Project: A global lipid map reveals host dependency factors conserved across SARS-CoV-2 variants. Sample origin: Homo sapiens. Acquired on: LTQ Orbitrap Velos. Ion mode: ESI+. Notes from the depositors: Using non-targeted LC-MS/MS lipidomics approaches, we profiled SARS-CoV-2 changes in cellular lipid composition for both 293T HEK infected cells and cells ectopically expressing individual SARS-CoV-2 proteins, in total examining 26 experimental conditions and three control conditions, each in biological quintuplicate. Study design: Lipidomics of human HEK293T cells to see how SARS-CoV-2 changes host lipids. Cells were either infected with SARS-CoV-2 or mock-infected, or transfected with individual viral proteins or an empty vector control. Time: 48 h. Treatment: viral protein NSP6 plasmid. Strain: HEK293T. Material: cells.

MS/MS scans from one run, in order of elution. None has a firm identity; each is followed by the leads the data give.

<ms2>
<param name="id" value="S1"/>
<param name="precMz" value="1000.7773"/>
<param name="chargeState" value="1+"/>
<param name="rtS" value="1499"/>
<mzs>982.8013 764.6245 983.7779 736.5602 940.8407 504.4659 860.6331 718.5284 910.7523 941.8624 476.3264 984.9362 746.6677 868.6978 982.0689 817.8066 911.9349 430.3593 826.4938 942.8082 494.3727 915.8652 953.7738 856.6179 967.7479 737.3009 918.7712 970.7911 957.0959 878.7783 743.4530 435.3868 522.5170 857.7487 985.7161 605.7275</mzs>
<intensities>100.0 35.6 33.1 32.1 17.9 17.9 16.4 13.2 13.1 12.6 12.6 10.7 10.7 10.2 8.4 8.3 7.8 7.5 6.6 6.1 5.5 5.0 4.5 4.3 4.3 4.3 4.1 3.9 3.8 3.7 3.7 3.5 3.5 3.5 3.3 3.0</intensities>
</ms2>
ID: Ion formula probably C60H107NO8P+. This scan alone may not settle the call.

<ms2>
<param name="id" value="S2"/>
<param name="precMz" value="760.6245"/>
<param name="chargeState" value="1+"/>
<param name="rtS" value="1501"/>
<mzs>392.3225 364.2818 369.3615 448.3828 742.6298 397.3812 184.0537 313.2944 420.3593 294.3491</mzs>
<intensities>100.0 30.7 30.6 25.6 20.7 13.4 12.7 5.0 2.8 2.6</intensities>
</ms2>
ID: Ion formula probably C43H87NO7P+. This scan alone may not settle the call.

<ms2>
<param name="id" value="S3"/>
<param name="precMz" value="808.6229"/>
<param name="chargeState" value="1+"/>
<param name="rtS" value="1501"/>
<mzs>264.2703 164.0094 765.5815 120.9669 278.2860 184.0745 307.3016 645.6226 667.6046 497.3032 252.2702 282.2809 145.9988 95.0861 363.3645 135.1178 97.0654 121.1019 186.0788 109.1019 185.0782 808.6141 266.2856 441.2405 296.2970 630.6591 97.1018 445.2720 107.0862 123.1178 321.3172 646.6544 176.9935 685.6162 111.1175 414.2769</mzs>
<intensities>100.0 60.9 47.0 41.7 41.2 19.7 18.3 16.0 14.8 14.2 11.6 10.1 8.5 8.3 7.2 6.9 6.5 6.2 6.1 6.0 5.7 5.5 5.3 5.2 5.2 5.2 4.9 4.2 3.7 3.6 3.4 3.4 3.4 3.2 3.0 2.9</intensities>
<annotation>"C18H34N+" "" "C45H82O7P+ loss of C2H5N" "" "C19H36N+" "C5H15NO4P+" "C21H39O+" "C43H81O3+" "C45H79O3+" "" "C17H34N+" "C18H36NO+" "" "C7H11+" "C25H47O+" "C10H15+" "C6H9O+" "C9H13+" "" "C8H13+" "" "" "C18H36N+" "" "C19H38NO+" "C43H84NO+" "C7H13+" "" "" "" "" "" "" "" "" ""</annotation>
</ms2>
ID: Ion formula probably C47H87NO7P+. This scan alone may not settle the call.

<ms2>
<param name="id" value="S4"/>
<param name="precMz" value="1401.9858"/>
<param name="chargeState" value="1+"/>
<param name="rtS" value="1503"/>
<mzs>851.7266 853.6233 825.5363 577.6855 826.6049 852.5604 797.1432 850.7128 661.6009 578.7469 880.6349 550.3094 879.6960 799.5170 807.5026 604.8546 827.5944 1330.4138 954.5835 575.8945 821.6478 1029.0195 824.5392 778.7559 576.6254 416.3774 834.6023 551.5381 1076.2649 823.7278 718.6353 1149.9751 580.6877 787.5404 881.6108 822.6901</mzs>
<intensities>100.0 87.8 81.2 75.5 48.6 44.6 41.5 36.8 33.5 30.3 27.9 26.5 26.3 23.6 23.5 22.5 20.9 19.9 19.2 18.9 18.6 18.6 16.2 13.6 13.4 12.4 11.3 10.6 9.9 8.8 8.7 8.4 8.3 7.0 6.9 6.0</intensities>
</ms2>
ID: Ion formula probably C77H143O17P2+. Another ion of the same compound would help confirm this. Some main peaks are unassigned, so the spectrum may be mixed.

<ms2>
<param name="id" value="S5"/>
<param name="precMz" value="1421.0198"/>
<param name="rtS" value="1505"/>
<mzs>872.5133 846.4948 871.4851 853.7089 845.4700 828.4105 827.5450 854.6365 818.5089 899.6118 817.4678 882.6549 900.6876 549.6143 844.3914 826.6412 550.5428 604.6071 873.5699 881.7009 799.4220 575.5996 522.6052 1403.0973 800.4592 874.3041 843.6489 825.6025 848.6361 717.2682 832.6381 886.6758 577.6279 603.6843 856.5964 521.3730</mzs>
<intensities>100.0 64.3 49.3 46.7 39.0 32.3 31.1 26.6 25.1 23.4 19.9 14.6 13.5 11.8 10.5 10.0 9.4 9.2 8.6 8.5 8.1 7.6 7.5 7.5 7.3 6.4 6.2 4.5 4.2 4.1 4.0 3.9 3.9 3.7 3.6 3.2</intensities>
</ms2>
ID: Ion formula probably C77H146NO17P2+. What was isolated is the M+2 isotope of that ion.

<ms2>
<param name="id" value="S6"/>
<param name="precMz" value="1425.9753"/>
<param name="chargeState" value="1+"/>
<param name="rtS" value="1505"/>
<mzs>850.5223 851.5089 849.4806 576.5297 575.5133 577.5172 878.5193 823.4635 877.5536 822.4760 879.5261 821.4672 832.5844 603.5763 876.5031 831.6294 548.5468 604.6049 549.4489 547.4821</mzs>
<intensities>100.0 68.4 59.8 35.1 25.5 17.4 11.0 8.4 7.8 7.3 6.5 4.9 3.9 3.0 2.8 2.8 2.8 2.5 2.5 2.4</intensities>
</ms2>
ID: Ion formula probably C77H142NaO17P2+. What was isolated is the M+2 isotope of that ion.

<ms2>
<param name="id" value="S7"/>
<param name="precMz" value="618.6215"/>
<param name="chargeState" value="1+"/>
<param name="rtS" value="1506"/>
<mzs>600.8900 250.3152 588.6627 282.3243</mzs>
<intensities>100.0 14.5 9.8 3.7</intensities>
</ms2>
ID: Ion formula probably C41H80NO2+. This scan alone may not settle the call. Some main peaks are unassigned, so the spectrum may be mixed.

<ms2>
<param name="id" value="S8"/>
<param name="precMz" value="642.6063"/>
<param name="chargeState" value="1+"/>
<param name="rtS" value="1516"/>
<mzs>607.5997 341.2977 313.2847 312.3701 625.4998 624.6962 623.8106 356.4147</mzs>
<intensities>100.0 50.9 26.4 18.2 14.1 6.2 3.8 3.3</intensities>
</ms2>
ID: Ion formula probably C39H80NO5+. Some main peaks are unassigned, so the spectrum may be mixed.

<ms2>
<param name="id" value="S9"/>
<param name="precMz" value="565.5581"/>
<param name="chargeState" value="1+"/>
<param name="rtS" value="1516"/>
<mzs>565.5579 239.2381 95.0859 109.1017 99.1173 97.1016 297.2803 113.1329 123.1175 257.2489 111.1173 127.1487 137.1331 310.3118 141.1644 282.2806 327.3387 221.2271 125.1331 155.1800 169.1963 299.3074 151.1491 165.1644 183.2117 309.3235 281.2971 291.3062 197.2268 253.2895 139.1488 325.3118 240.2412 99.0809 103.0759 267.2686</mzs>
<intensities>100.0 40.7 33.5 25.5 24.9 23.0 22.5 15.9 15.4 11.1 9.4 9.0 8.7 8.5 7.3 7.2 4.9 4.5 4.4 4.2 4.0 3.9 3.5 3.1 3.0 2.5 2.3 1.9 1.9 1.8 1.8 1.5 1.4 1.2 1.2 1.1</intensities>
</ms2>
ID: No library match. Ranked ion formulas (unconfirmed): C37H73O3+ (score 0.85, explains 89%). Top candidate: [M+H]+ of C37H72O3. If C37H73O3+: main product ions: 297.2803 C19H37O2+, 291.3062 C21H39+, 257.2489 C16H33O2+, 253.2895 C18H37+, 239.2381 C16H31O+, 221.2271 C16H29+, 197.2268 C14H29+, 183.2117 C13H27+, 169.1963 C12H25+, 165.1644 C12H21+, 155.1800 C11H23+, 151.1491 C11H19+, 141.1644 C10H21+, 139.1488 C10H19+, 137.1331 C10H17+, 127.1487 C9H19+, 125.1331 C9H17+, 123.1175 C9H15+, 113.1329 C8H17+, 111.1173 C8H15+, 109.1017 C8H13+, 99.1173 C7H15+, 97.1016 C7H13+, 95.0859 C7H11+.

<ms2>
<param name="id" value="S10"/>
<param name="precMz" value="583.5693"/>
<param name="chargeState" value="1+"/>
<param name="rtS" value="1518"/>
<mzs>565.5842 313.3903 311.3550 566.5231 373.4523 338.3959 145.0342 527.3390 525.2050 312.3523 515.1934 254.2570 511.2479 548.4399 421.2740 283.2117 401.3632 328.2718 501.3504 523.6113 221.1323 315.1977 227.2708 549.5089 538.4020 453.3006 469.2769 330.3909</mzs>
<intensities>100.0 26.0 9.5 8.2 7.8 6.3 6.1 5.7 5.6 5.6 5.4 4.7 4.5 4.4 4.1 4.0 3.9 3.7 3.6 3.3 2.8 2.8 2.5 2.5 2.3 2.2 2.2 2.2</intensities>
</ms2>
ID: Ion formula C37H75O4+; adduct and structure open. This scan alone may not settle the call. Some main peaks are unassigned, so the spectrum may be mixed.

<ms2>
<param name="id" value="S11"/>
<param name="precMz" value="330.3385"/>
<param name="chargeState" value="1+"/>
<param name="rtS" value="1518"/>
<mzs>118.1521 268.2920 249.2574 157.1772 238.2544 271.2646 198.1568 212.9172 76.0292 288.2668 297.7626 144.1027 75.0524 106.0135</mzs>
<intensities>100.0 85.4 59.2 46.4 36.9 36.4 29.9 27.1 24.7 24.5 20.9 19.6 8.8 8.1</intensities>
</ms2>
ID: Ion formula probably C20H44NO2+. Some main peaks are unassigned, so the spectrum may be mixed.

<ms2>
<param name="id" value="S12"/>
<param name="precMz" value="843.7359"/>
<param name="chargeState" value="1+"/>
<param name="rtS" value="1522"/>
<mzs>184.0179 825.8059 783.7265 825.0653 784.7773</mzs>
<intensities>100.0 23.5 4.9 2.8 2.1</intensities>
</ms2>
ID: Ion formula probably C49H100N2O6P+. This scan alone may not settle the call.

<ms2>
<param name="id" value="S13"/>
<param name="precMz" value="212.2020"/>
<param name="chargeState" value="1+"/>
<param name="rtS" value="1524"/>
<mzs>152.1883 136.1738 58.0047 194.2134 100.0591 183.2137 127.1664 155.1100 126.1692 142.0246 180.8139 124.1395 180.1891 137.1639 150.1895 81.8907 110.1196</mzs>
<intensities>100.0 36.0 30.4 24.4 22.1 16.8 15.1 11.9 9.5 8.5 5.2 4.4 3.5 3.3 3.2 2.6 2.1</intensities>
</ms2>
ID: Ion formula probably C13H26NO+. Some main peaks are unassigned, so the spectrum may be mixed.

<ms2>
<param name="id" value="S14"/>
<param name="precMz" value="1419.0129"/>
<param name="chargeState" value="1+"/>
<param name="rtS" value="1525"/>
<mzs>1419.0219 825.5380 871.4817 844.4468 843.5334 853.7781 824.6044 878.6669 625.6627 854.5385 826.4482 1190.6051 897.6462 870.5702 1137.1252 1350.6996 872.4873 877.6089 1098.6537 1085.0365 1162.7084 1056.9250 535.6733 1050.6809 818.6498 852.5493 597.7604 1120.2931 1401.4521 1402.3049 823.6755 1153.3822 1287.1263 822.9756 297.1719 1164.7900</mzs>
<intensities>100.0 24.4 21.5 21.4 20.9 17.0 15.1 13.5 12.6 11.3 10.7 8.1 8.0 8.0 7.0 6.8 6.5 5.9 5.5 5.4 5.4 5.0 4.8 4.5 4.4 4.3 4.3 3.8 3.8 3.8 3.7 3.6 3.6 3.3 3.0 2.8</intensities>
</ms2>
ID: Ion formula probably C77H146NO17P2+. This scan alone may not settle the call. Some main peaks are unassigned, so the spectrum may be mixed.

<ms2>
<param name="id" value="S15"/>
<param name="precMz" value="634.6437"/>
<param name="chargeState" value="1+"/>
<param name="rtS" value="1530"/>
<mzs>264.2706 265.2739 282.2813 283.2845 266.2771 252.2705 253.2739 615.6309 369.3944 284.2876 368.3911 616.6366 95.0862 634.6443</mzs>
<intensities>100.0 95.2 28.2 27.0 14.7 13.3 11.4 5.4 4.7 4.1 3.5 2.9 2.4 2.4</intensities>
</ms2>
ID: Likely inorganic or metal-containing ion. This scan alone may not settle the call.
